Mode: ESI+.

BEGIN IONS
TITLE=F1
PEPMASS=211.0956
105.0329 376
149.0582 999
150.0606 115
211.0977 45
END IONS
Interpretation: Ion formula C11H15O4+; adduct and structure open. A better scan would help confirm this. tR 11.9 min.

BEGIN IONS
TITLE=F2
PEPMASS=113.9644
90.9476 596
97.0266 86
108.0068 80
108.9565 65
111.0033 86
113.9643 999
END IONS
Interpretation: Reads as iron adduct ion (FeC2H4NO+). A better scan would help confirm this. Estimated probability 0.95. tR 11.9 min.

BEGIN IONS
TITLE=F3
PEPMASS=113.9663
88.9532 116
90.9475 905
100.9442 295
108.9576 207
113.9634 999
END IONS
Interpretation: Reads as inorganic or metal-containing ion. A better scan would help confirm this. Estimated probability 0.75. tR 12.0 min.

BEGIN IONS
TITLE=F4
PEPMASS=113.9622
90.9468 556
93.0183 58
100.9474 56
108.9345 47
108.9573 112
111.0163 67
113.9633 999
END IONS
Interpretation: Reads as inorganic or metal-containing ion. Estimated probability 0.80. tR 12.1 min.

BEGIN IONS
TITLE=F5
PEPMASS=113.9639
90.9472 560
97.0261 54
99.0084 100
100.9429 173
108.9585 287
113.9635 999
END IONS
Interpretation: Reads as inorganic or metal-containing ion. Estimated probability 0.80. tR 12.1 min.

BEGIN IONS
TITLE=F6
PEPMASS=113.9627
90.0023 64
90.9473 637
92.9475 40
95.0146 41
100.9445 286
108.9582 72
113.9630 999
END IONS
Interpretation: Reads as inorganic or metal-containing ion. Estimated probability 0.80. tR 12.1 min.

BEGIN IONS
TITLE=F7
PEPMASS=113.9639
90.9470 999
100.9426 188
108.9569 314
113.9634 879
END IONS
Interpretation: Reads as iron adduct ion (FeC2H4NO+). Estimated probability 0.96. tR 12.2 min.

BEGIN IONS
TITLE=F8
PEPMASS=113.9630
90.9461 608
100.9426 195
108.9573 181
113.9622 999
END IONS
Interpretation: Reads as iron adduct ion (FeC2H4NO+). A better scan would help confirm this. Estimated probability 0.93. tR 12.2 min.

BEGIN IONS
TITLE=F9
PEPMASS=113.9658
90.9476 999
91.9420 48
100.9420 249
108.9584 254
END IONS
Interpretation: Reads as inorganic or metal-containing ion. A better scan would help confirm this. Estimated probability 0.77. tR 12.3 min.

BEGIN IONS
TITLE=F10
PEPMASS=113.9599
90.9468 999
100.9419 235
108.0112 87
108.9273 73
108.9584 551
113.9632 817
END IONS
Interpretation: Reads as inorganic or metal-containing ion. Estimated probability 0.80. tR 12.3 min.

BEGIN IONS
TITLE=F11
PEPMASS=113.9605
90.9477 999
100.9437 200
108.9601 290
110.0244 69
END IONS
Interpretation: Reads as inorganic or metal-containing ion. A better scan would help confirm this. Estimated probability 0.78. tR 12.3 min.

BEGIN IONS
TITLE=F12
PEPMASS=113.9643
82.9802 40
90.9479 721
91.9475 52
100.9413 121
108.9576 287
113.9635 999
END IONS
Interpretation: Reads as iron adduct ion (FeC2H4NO+). Estimated probability 0.96. tR 12.4 min.

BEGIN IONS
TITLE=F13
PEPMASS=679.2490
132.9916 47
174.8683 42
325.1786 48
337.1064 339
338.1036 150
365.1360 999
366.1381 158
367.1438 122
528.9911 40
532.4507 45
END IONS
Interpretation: Best ion formula, uncertain: C35H35N8O5S+. A better scan would help confirm this. Estimated probability 0.66. tR 12.5 min.
Ranked candidates for C35H34N8O5S [M+H]+: [C-]#[N+]C(=Cc1cc2c(s1)-c1ccc(N(C)CCOC(=O)NCc3ccc(COc4nc(N)nc5nc[nH]c45)cc3)cc1C2(C)C)C(=O)OC, p=0.19 | COC(=O)C(C#N)=Cc1cc2c(s1)-c1ccc(N(C)CCOC(=O)NCc3ccc(COc4nc(N)nc5nc[nH]c45)cc3)cc1C2(C)C, p=0.09 | other, p=0.72

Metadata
Organism: Homo sapiens
MS platform: maXis
Material: feces
Study: Danone fermentation study
Tags: fecal, fermentation, fermented foods
Accession: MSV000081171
